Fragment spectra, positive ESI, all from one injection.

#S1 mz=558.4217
177.1125=0.14 C8H17O4+ | 173.1540=0.63 C10H21O2+ | 159.1383=0.33 C9H19O2+ | 147.1019=0.17 C7H15O3+ | 145.0862=0.40 C7H13O3+ | 133.0861=0.57 | 127.0392=0.25 C6H7O3+ | 117.0911=0.30 C6H13O2+ | 117.0549=0.30 C5H9O3+ | 115.1120=0.64 C7H15O+ | 103.0756=0.43 C5H11O2+ | 101.0963=0.13 C6H13O+ | 101.0599=0.15 C5H9O2+ | 98.9843=0.18 | 95.0858=0.12 C7H11+ | 89.0599=1.00 C4H9O2+ | 87.0806=0.12 C5H11O+ | 87.0442=0.20 C4H7O2+
-> C27H60NO10+; most likely C27H56O10 as [M+NH4]+. No structure assigned. Likely class: Organooxygen compounds. This scan alone may not settle the call. Estimated probability 0.87. tR 9.5 min.

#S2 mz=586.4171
177.1125=0.04 | 175.1332=0.10 C9H19O3+ | 167.1432=0.04 C11H19O+ | 157.1226=0.09 C9H17O2+ | 149.1328=0.05 C11H17+ | 145.0862=1.00 C7H13O3+ | 133.0861=0.11 | 131.0705=0.24 C6H11O3+ | 129.0912=0.51 C7H13O2+ | 125.0964=0.08 C8H13O+ | 117.0912=0.30 C6H13O2+ | 117.0548=0.27 C5H9O3+ | 115.0756=0.07 C6H11O2+ | 97.1014=0.06 C7H13+ | 97.0650=0.05 C6H9O+ | 89.0599=0.17 C4H9O2+ | 87.0443=0.16 C4H7O2+ | 83.0859=0.04 C6H11+
-> C28H60NO11+; most likely C28H56O11 as [M+NH4]+. No structure assigned. Estimated probability 0.83. tR 9.6 min.

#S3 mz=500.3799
483.3533=0.08 C24H51O9+ (loss of NH3) | 371.2281=0.05 C16H35O9+ | 327.2013=0.01 | 283.1755=0.02 | 245.2115=0.05 C14H29O3+ | 239.1487=0.01 | 221.1383=0.03 | 201.1851=0.08 C12H25O2+ | 177.1124=0.15 C8H17O4+ | 157.1590=0.04 | 133.0861=0.49 | 131.0704=0.02 | 130.0863=0.01 | 117.0911=0.06 C6H13O2+ | 113.1326=0.03 | 107.0704=0.02 | 89.0599=1.00 C4H9O2+ | 87.0443=0.05 C4H7O2+
-> Tentatively CCCCCCCCOCCOCCOCCOCCOCCOCCOCCOCCO (C24H50O9, [M+NH4]+). Likely class: Organooxygen compounds. Estimated probability 0.64. tR 9.6 min.
Possible structures for C24H50O9 [M+NH4]+ (probability): CCCCCCCCOCCOCCOCCOCCOCCOCCOCCOCCO: 0.64; other: 0.36

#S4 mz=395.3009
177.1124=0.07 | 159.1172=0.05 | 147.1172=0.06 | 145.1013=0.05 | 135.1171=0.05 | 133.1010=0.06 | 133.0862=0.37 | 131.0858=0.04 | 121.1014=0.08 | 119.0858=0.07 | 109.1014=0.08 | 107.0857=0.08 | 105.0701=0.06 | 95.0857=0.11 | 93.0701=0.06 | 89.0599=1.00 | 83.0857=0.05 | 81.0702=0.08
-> Ranked ion formulas (unconfirmed): C20H43O7+ 0.74. The first would be C20H42O7 as [M+H]+. If C20H43O7+: assigned ions: 177.1124 C8H17O4+, 159.1172 C12H15+, 147.1172 C11H15+, 145.1013 C11H13+, 135.1171 C10H15+, 131.0858 C10H11+, 121.1014 C9H13+, 119.0858 C9H11+, 109.1014 C8H13+, 107.0857 C8H11+, 105.0701 C8H9+, 95.0857 C7H11+, 93.0701 C7H9+, 89.0599 C4H9O2+, 83.0857 C6H11+, 81.0702 C6H9+. tR 9.6 min.

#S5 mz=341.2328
323.2032=0.31 | 309.1888=0.40 | 291.1972=0.30 | 273.1857=0.23 C18H25O2+ (loss of CH8O3) | 217.1230=0.25 | 179.0707=0.46 C10H11O3+ | 149.0964=1.00 C10H13O+ | 147.1171=0.29 C11H15+ | 135.1171=0.24 C10H15+ | 133.1015=0.26 | 121.1014=0.33 C9H13+ | 121.0650=0.44 C8H9O+ | 119.0858=0.23 C9H11+ | 109.1014=0.32 C8H13+ | 107.0857=0.33 C8H11+ | 95.0857=0.44 C7H11+ | 93.0701=0.27 C7H9+ | 81.0702=0.37 C6H9+
-> C19H33O5+; most likely C19H32O5 as [M+H]+. No structure assigned. Estimated probability 0.78. tR 9.8 min.

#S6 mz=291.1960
291.1956=0.74 precursor | 273.1853=0.82 C18H25O2+ (loss of H2O) | 273.1492=1.00 | 259.1337=0.57 | 245.1904=0.40 C17H25O+ (loss of CH2O2) | 231.1388=0.56 C15H19O2+ (loss of C3H8O) | 213.1281=0.51 C15H17O+ (loss of C3H10O2) | 147.1171=0.41 C11H15+ | 145.1014=0.43 C11H13+ | 135.1170=0.50 C10H15+ | 133.1014=0.43 | 121.1014=0.58 C9H13+ | 119.0858=0.44 C9H11+ | 109.1014=0.64 C8H13+ | 107.0857=0.56 C8H11+ | 95.0857=0.79 C7H11+ | 93.0701=0.46 C7H9+ | 81.0702=0.53 C6H9+
-> Composition C18H27O3+; not identified further. Estimated probability 1.00. tR 9.8 min.

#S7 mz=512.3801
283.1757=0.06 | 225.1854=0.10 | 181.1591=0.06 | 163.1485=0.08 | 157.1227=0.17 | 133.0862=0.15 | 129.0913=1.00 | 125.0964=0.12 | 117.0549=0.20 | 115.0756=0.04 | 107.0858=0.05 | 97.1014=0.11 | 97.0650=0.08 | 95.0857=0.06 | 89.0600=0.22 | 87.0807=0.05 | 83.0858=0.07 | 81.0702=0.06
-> Ranked ion formulas (unconfirmed): C25H54NO9+ 0.85. The first would be C25H50O9 as [M+NH4]+. If C25H54NO9+: main product ions: 283.1757 C12H27O7+, 225.1854 C14H25O2+, 181.1591 C12H21O+, 163.1485 C12H19+, 157.1227 C9H17O2+, 129.0913 C7H13O2+, 125.0964 C8H13O+, 117.0549 C5H9O3+, 115.0756 C6H11O2+, 107.0858 C8H11+, 97.1014 C7H13+, 97.0650 C6H9O+, 95.0857 C7H11+, 89.0600 C4H9O2+, 87.0807 C5H11O+, 83.0858 C6H11+, 81.0702 C6H9+. tR 9.9 min.

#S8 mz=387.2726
387.2724=1.00 precursor | 369.2053=0.08 | 355.1866=0.09 | 161.1329=0.08 C12H17+ | 159.1172=0.09 C12H15+ | 147.1171=0.10 C11H15+ | 145.1014=0.08 C11H13+ | 135.1170=0.11 C10H15+ | 133.1014=0.10 | 123.1171=0.08 C9H15+ | 121.1015=0.12 C9H13+ | 119.0858=0.11 C9H11+ | 109.1014=0.16 C8H13+ | 107.0858=0.14 C8H11+ | 105.0701=0.09 C8H9+ | 95.0858=0.22 C7H11+ | 93.0701=0.09 C7H9+ | 81.0702=0.17 C6H9+
-> Ion formula probably C19H40NaO6+. This ion alone may not settle the call. Estimated probability 0.82. tR 10.0 min.

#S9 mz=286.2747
286.2748=1.00 precursor | 268.1755=0.01 | 268.1395=0.02 | 250.1890=0.02 | 245.1937=0.07 | 245.1562=0.01 | 236.1730=0.02 | 226.1316=0.02 | 218.1628=0.02 | 208.1783=0.02 | 190.1675=0.03 | 176.1519=0.02 | 118.0865=0.22 C5H12NO2+ | 109.1014=0.02 C8H13+ | 96.0891=0.01 | 95.0857=0.03 C7H11+ | 83.0858=0.01 C6H11+ | 81.0702=0.02 C6H9+
-> C17H36NO2+; most likely C17H35NO2 as [M+H]+. No structure assigned. Likely class: Carboxylic acids and derivatives. Estimated probability 0.81. tR 10.1 min.

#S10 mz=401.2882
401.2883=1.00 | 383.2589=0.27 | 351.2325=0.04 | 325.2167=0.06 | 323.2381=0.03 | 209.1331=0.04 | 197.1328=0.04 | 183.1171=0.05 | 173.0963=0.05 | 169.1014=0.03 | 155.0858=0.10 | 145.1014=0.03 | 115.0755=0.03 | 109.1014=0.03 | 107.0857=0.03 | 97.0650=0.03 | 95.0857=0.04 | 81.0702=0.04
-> Composition C20H42NaO6+; not identified further. This ion alone may not settle the call. tR 10.2 min.

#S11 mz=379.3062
347.2062=0.02 | 239.1495=0.14 C10H23O6+ | 195.1230=0.03 | 177.1126=0.07 C8H17O4+ | 151.0968=0.04 C6H15O4+ | 135.1171=0.02 | 133.0862=0.50 | 121.1014=0.02 | 119.0858=0.02 | 109.1014=0.03 | 107.0857=0.02 | 107.0704=0.02 | 97.1014=0.02 | 95.0857=0.04 | 89.0599=1.00 C4H9O2+ | 85.1015=0.20 C6H13+ | 83.0859=0.03 | 81.0702=0.03
-> [M+H]+ of C20H42O6; a weak lead is 2-[2-[2-[2-(2-decoxyethoxy)ethoxy]ethoxy]ethoxy]ethanol, CCCCCCCCCCOCCOCCOCCOCCOCCO or something close to it. Likely class: Organooxygen compounds. Estimated probability 0.63. tR 10.3 min.
Possible structures for C20H42O6 [M+H]+ (probability): 2-[2-[2-[2-(2-decoxyethoxy)ethoxy]ethoxy]ethoxy]ethanol, CCCCCCCCCCOCCOCCOCCOCCOCCO: 0.63; CCCCCCC(C)CCOCCOCCOCCOCCOCCO: 0.06; other: 0.31

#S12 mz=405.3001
373.2753=0.07 C24H37O3+ (loss of CH4O) | 369.2797=0.07 C25H37O2+ (loss of 2 H2O) | 355.2639=0.17 C24H35O2+ (loss of CH6O2) | 337.2528=0.08 C24H33O+ (loss of CH8O3) | 309.2580=0.27 C23H33+ (loss of C2H8O4) | 167.0341=0.10 C8H7O4+ | 149.1326=0.06 C11H17+ | 149.0236=1.00 C8H5O3+ | 147.1171=0.05 C11H15+ | 145.1013=0.14 C11H13+ | 133.1013=0.05 | 127.1119=0.22 C8H15O+ | 121.1013=0.06 C9H13+ | 119.0857=0.05 C9H11+ | 109.1013=0.21 C8H13+ | 107.0857=0.06 C8H11+ | 95.0856=0.09 C7H11+ | 81.0702=0.08 C6H9+
-> [M+H]+ of C25H40O4; probably methyl (3alpha)-3-hydroxy-12-oxocholan-24-oate, COC(=O)CCC(C)C1CCC2C3CCC4CC(O)CCC4(C)C3CC(=O)C12C or a near isomer. Likely class: Steroids and steroid derivatives. Estimated probability 0.71. tR 10.4 min.

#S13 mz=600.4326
600.4377=0.07 precursor | 443.2498=0.02 | 229.2164=0.02 | 221.1384=0.02 | 177.1125=0.08 C8H17O4+ | 161.0812=0.11 C7H13O4+ | 141.1639=0.02 | 133.0861=0.24 | 117.0911=0.06 C6H13O2+ | 117.0548=1.00 C5H9O3+ | 103.0755=0.02 | 99.1170=0.02 | 97.1014=0.02 | 89.0599=0.44 C4H9O2+ | 87.0806=0.02 | 87.0443=0.05 C4H7O2+ | 85.1014=0.18 C6H13+ | 83.0858=0.02
-> [M+NH4]+ of C29H58O11; a weak lead is CCCCCCCCCCOCCOCCOCCOCCOCCOCCOCCOCCOCC(=O)OC or something close to it. Likely class: Carboxylic acids and derivatives. Estimated probability 0.65. tR 10.7 min.
Possible structures for C29H58O11 [M+NH4]+ (probability): CCCCCCCCCCOCCOCCOCCOCCOCCOCCOCCOCCOCC(=O)OC: 0.65; other: 0.35

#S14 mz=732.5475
732.5522=0.02 precursor | 301.2745=0.03 | 257.2481=0.06 C16H33O2+ | 221.1386=0.03 | 213.2217=0.02 | 177.1124=0.17 C8H17O4+ | 161.1176=0.02 | 133.0861=0.53 | 131.0705=0.03 | 130.0864=0.02 | 117.0912=0.10 C6H13O2+ | 111.1170=0.03 | 107.0705=0.02 | 99.1170=0.02 | 97.1014=0.04 | 89.0599=1.00 C4H9O2+ | 87.0443=0.11 C4H7O2+ | 85.1014=0.17 C6H13+
-> [M+NH4]+ of C36H74O13; a weak lead is CCCCCCCCCCCCOCCOCCOCCOCCOCCOCCOCCOCCOCCOCCOCCOCCO or something close to it. Likely class: Organooxygen compounds. Estimated probability 0.55. tR 10.8 min.
Possible structures for C36H74O13 [M+NH4]+ (probability): CCCCCCCCCCCCOCCOCCOCCOCCOCCOCCOCCOCCOCCOCCOCCOCCO: 0.55; other: 0.45

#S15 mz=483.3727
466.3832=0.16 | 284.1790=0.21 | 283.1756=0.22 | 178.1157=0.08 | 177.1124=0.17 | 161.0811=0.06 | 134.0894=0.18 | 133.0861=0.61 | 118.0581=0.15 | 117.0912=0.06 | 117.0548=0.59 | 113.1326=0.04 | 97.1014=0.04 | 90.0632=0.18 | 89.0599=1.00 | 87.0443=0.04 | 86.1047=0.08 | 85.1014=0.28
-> C24H52NO8+; most likely C24H48O8 as [M+NH4]+. No structure assigned. The selected precursor is its M+1 isotope peak. Estimated probability 0.92. tR 10.9 min.

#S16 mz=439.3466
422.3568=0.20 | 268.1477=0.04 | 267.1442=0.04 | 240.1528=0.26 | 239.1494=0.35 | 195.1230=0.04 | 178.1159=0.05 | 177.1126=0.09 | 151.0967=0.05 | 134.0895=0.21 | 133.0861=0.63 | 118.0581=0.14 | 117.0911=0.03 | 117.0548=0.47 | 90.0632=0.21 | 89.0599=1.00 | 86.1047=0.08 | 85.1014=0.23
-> C22H48NO7+; most likely C22H44O7 as [M+NH4]+. No structure assigned. The selected precursor is its M+1 isotope peak. Estimated probability 0.74. tR 11.0 min.

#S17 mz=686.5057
686.5122=0.03 precursor | 255.2324=0.06 C16H31O2+ | 203.1279=0.04 | 161.0811=0.01 | 159.1386=0.01 | 157.1227=0.01 | 145.0862=1.00 C7H13O3+ | 133.0862=0.03 | 117.0912=0.04 | 117.0548=0.13 C5H9O3+ | 115.0756=0.02 | 103.0756=0.01 | 103.0392=0.01 | 101.0962=0.03 | 89.0599=0.04 C4H9O2+ | 87.0443=0.10 C4H7O2+ | 85.1014=0.03 | 85.0650=0.02
-> C34H72NO12+; most likely C34H68O12 as [M+NH4]+. No structure assigned. Estimated probability 0.86. tR 11.0 min.

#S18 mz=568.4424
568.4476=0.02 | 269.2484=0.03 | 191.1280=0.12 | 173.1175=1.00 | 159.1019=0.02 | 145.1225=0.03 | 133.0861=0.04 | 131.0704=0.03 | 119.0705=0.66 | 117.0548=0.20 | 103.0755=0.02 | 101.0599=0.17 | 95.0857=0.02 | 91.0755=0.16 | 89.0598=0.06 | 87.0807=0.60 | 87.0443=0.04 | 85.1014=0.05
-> Ranked ion formulas (unconfirmed): C29H62NO9+ 0.82. The first would be C29H58O9 as [M+NH4]+. If C29H62NO9+: assigned ions: 191.1280 C9H19O4+, 173.1175 C9H17O3+, 119.0705 C5H11O3+, 117.0548 C5H9O3+, 101.0599 C5H9O2+, 91.0755 C4H11O2+, 89.0598 C4H9O2+, 87.0807 C5H11O+, 87.0443 C4H7O2+, 85.1014 C6H13+. tR 11.2 min.

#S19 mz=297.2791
265.2528=0.63 C18H33O+ (loss of CH4O) | 256.2638=0.26 | 247.2423=1.00 C18H31+ (loss of CH6O2) | 163.1482=0.36 C12H19+ | 149.1326=0.67 C11H17+ | 135.1169=0.94 C10H15+ | 121.1013=0.84 C9H13+ | 111.1169=0.41 C8H15+ | 111.0805=0.27 C7H11O+ | 109.1013=0.52 C8H13+ | 107.0856=0.54 C8H11+ | 97.1013=0.82 C7H13+ | 97.0649=0.34 C6H9O+ | 95.0856=0.82 C7H11+ | 93.0700=0.42 C7H9+ | 85.1013=0.28 C6H13+ | 83.0857=0.83 C6H11+ | 81.0701=0.78 C6H9+
-> C19H37O2+; most likely C19H36O2 as [M+H]+. No structure assigned. Likely class: Fatty Acyls. Estimated probability 0.84. tR 11.2 min.

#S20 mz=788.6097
788.6175=0.02 precursor | 447.3484=0.03 | 233.1752=0.03 | 231.1958=0.09 C13H27O3+ | 175.1331=0.08 C9H19O3+ | 173.1539=1.00 C10H21O2+ | 159.1383=0.03 | 157.1227=0.02 | 156.1386=0.02 | 117.0912=0.42 C6H13O2+ | 115.1119=0.61 C7H15O+ | 115.0756=0.06 C6H11O2+ | 101.0963=0.11 C6H13O+ | 100.0760=0.02 | 99.0805=0.03 | 97.1014=0.04 C7H13+ | 89.0600=0.02 | 87.0444=0.02
-> C40H86NO13+; most likely C40H82O13 as [M+NH4]+. No structure assigned. Likely class: Organooxygen compounds. Estimated probability 0.88. tR 11.2 min.
Possible structures for C40H82O13 [M+NH4]+ (probability): CCCCOCC(C)OCC(C)OCC(C)OCC(C)OCC(C)OCC(C)OCC(C)OCC(C)OCC(C)OCC(C)OCC(C)OCC(C)O: 0.49; CCCCOC(C)COC(C)COC(C)COC(C)COC(C)COC(C)COC(C)COC(C)COC(C)COC(C)COC(C)COC(C)CO: 0.15; other: 0.36

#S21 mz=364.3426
347.3161=0.14 C20H43O4+ (loss of NH3) | 323.2406=0.01 | 197.2266=0.01 | 165.1122=0.01 | 151.0967=0.94 C6H15O4+ | 141.1640=0.01 | 133.0860=0.24 | 130.0864=0.03 | 127.1483=0.01 | 117.0546=0.02 | 113.1325=0.01 | 111.1168=0.01 | 107.0704=0.07 C4H11O3+ | 99.1169=0.03 | 97.1013=0.02 | 89.0599=1.00 | 85.1014=0.26 C6H13+ | 83.0858=0.01
-> [M+NH4]+ of C20H42O4; a weak lead is 2-[2-(2-tetradecoxyethoxy)ethoxy]ethanol, CCCCCCCCCCCCCCOCCOCCOCCO or something close to it. Likely class: Organooxygen compounds. Estimated probability 0.53. tR 11.2 min.
Possible structures for C20H42O4 [M+NH4]+ (probability): 2-[2-(2-tetradecoxyethoxy)ethoxy]ethanol, CCCCCCCCCCCCCCOCCOCCOCCO: 0.45; other: 0.55

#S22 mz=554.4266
554.4292=0.09 precursor | 537.4382=0.10 | 355.1959=0.07 C15H31O9+ | 327.2020=0.10 C14H31O8+ | 177.1127=0.19 C8H17O4+ | 161.0813=0.11 C7H13O4+ | 133.0861=0.59 | 117.0911=0.12 C6H13O2+ | 117.0548=1.00 C5H9O3+ | 109.1013=0.06 C8H13+ | 103.0756=0.09 C5H11O2+ | 99.1170=0.06 C7H15+ | 97.1013=0.08 C7H13+ | 95.0857=0.07 C7H11+ | 89.0599=0.93 C4H9O2+ | 87.0442=0.10 C4H7O2+ | 85.1014=0.41 C6H13+ | 83.0858=0.07 C6H11+
-> [M+NH4]+ of C28H56O9; a weak lead is CCCCCCCCCCCCCOCCOCCOCCOCCOCCOCCOCC(=O)OC or something close to it. Likely class: Carboxylic acids and derivatives. Estimated probability 0.61. tR 11.3 min.
Possible structures for C28H56O9 [M+NH4]+ (probability): CCCCCCCCCCCCCOCCOCCOCCOCCOCCOCCOCC(=O)OC: 0.61; other: 0.39

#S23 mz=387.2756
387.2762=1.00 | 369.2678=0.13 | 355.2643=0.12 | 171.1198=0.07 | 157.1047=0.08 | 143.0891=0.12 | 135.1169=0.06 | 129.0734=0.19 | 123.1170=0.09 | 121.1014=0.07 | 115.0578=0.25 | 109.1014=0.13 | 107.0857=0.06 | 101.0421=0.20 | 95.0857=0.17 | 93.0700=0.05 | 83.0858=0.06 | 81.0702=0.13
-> Fragments with one fitting formula: 135.1169 C10H15+, 123.1170 C9H15+, 121.1014 C9H13+, 109.1014 C8H13+, 107.0857 C8H11+, 95.0857 C7H11+, 93.0700 C7H9+, 83.0858 C6H11+, 81.0702 C6H9+. Ranked ion formulas (unconfirmed): C22H43OS2+ 0.49. tR 11.4 min.

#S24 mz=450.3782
418.2806=0.20 | 283.2642=0.40 | 269.2480=1.00 | 255.2324=0.98 | 159.1020=0.25 C8H15O3+ | 147.1020=0.18 C7H15O3+ | 133.0862=0.16 | 123.1170=0.26 C9H15+ | 117.0913=0.15 C6H13O2+ | 117.0549=0.22 C5H9O3+ | 109.1013=0.22 C8H13+ | 103.0755=0.23 C5H11O2+ | 103.0391=0.37 C4H7O3+ | 95.0858=0.20 C7H11+ | 89.0599=0.36 | 87.0442=0.29 C4H7O2+ | 85.1014=0.56 C6H13+ | 81.0701=0.19 C6H9+
-> C24H52NO6+; most likely C24H48O6 as [M+NH4]+. No structure assigned. This scan alone may not settle the call. Estimated probability 0.77. tR 11.5 min.

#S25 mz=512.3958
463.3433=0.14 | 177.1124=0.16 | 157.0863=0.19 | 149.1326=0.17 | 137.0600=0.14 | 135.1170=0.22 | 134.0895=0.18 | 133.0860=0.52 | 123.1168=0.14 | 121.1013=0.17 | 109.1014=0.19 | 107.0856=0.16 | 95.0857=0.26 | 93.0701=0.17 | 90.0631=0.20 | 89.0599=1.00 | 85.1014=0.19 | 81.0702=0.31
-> Ranked ion formulas (unconfirmed): C29H54NO6+ 0.70. If C29H54NO6+: main product ions: 463.3433 C28H47O5+, 157.0863 C8H13O3+, 149.1326 C11H17+, 137.0600 C8H9O2+, 135.1170 C10H15+, 123.1168 C9H15+, 121.1013 C9H13+, 109.1014 C8H13+, 107.0856 C8H11+, 95.0857 C7H11+, 93.0701 C7H9+, 85.1014 C6H13+, 81.0702 C6H9+. tR 11.5 min.

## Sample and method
Source given for the study: environmental samples
Acquired on: Q Exactive
Material: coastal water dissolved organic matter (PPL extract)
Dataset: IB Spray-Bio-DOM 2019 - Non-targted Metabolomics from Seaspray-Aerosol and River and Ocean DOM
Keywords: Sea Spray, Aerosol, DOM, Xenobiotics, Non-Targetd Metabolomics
